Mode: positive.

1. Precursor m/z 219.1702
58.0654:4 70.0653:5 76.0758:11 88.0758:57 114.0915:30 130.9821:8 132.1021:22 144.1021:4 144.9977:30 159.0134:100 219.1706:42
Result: Composition C10H23N2O3+; not identified further. This scan alone may not settle the call. RT = 158 s

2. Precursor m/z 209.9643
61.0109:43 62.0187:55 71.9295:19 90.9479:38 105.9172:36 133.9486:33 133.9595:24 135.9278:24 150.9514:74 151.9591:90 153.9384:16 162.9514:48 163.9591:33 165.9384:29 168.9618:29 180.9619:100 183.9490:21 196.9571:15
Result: Likely inorganic or metal-containing ion. RT = 152 s

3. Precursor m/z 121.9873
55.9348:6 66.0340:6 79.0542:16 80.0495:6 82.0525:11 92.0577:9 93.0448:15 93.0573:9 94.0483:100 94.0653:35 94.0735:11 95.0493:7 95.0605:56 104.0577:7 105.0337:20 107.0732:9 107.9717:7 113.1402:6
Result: No annotation. RT = 155 s

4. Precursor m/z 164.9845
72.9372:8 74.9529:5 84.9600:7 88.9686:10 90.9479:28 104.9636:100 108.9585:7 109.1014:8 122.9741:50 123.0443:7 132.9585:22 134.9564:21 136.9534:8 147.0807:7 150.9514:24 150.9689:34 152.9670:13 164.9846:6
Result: Likely inorganic or metal-containing ion. RT = 161 s

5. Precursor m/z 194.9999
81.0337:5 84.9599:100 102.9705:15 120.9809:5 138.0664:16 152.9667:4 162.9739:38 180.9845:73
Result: Likely inorganic or metal-containing ion. RT = 147 s

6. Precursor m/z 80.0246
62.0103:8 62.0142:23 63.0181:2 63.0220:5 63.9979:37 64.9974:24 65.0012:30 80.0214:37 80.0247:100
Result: Composition C2H7OS+; not identified further. The selected precursor is its M+1 isotope peak. RT = 156 s

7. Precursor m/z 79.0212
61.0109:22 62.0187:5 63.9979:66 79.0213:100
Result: [M+H]+ of C2H6OS: Dimethyl sulfoxide, C[S+](C)[O-]. RT = 152 s.
Peak formulas, by exact mass: 79.0213 precursor; 61.0109 C2H5S+
Structure candidates for C2H6OS [M+H]+, most likely first: Dimethyl sulfoxide, C[S+](C)[O-], p=0.90; not listed, p=0.10

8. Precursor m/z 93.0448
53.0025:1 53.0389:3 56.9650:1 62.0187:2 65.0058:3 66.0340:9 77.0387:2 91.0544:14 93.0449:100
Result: Best ion formula, uncertain: C5H5N2+. RT = 160 s

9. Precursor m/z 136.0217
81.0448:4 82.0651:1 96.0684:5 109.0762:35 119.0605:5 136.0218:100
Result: Best ion formula, uncertain: C7H6NS+. This scan alone may not settle the call. RT = 148 s

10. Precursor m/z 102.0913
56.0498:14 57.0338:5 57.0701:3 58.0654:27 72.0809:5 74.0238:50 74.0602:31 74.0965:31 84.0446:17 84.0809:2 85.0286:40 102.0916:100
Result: Composition C5H12NO+; not identified further. RT = 152 s.
Peak formulas, by exact mass: 102.0916 precursor; 84.0809 C5H10N+; 74.0965 C4H12N+; 74.0602 C3H8NO+; 72.0809 C4H10N+; 58.0654 C3H8N+; 57.0701 C4H9+; 57.0338 C3H5O+; 56.0498 C3H6N+

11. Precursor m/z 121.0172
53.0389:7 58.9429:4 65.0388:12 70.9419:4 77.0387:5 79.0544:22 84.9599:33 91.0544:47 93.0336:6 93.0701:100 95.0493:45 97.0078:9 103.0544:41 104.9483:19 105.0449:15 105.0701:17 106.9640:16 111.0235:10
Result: Unassigned. RT = 152 s

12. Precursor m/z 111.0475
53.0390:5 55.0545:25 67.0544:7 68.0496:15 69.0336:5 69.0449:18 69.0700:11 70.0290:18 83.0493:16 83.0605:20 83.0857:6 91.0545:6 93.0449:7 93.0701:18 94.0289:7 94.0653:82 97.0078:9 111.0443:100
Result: No confident match or formula. RT = 153 s

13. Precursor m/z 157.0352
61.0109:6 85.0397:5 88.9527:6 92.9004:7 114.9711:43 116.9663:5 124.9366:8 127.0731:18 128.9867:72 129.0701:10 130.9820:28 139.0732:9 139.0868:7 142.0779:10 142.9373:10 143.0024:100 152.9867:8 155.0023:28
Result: Best ion formula, uncertain: C4H13O2S2+. This ion alone may not settle the call. RT = 149 s

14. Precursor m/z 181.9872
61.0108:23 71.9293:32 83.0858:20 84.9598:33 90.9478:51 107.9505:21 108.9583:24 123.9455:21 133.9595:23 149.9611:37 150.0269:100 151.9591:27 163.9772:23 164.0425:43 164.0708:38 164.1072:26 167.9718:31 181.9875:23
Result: Likely inorganic or metal-containing ion. RT = 149 s

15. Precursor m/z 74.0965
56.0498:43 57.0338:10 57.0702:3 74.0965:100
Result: Best ion formula, uncertain: C4H12N+. RT = 153 s

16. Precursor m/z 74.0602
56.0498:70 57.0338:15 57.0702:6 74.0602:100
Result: Likely formula C3H7NO ([M+H]+, ion C3H8NO+). This scan alone may not settle the call. RT = 153 s.
Peak formulas, by exact mass: 74.0602 precursor; 57.0338 C3H5O+; 56.0498 C3H6N+
Structure candidates for C3H7NO [M+H]+, most likely first: 3-methylaziridin-2-ol, CC1NC1O, p=0.24; Propanamide, CCC(N)=O, p=0.10; N-Methylacetamide, CNC(C)=O, p=0.09; not listed, p=0.57

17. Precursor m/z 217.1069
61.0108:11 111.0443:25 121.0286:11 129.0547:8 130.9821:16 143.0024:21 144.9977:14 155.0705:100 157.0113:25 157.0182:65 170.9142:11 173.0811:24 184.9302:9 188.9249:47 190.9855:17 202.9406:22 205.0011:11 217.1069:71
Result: Composition C10H17O5+; not identified further. This scan alone may not settle the call. RT = 157 s

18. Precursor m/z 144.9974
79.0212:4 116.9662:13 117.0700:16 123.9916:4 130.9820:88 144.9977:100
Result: Likely inorganic or metal-containing ion. RT = 150 s

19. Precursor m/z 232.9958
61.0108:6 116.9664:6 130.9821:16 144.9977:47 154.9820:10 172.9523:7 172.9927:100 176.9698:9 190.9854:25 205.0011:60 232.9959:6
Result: Losses from the precursor: CO to 205.0011, C2H2O to 190.9854. RT = 157 s

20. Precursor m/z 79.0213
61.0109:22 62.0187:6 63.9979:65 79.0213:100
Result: [M+H]+ of C2H6OS: Dimethyl sulfoxide, C[S+](C)[O-]. RT = 162 s.
Peak formulas, by exact mass: 79.0213 precursor; 61.0109 C2H5S+
Structure candidates for C2H6OS [M+H]+, most likely first: Dimethyl sulfoxide, C[S+](C)[O-], p=0.90; not listed, p=0.10

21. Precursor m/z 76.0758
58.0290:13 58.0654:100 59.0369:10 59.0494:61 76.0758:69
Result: Likely formula C3H9NO ([M+H]+, ion C3H10NO+). RT = 159 s.
Peak formulas, by exact mass: 76.0758 precursor; 59.0494 C3H7O+; 58.0654 C3H8N+
Structure candidates for C3H9NO [M+H]+, most likely first: Alaninol, CC(N)CO, p=0.37; 3-Amino-1-propanol, NCCCO, p=0.06; 1-Amino-2-propanol, CC(O)CN, p=0.04; not listed, p=0.53

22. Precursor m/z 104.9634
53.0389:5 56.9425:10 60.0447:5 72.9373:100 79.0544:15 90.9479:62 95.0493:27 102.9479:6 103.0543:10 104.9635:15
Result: Likely iron adduct ion: FeCH5O2+. RT = 159 s

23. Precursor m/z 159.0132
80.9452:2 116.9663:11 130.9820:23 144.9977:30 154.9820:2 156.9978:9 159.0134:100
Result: Losses from the precursor: C2H4 to 130.9820, C3H6 to 116.9663. RT = 150 s

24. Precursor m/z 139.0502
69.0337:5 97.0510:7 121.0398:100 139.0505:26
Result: [M+H]+ of C6H6N2O2; best candidate, uncertain: Urocanic acid, O=C(O)C=Cc1cnc[nH]1. RT = 158 s.
Peak formulas, by exact mass: 139.0505 precursor; 121.0398 C6H5N2O+; 69.0337 C4H5O+
Structure candidates for C6H6N2O2 [M+H]+, most likely first: Urocanic acid, O=C(O)C=Cc1cnc[nH]1, p=0.63; not listed, p=0.37

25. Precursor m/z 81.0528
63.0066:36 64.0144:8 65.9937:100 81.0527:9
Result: Best ion formula, uncertain: C5H6N+. The selected precursor is its M+1 isotope peak. RT = 163 s

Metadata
Acquired on: Q Exactive HF
Run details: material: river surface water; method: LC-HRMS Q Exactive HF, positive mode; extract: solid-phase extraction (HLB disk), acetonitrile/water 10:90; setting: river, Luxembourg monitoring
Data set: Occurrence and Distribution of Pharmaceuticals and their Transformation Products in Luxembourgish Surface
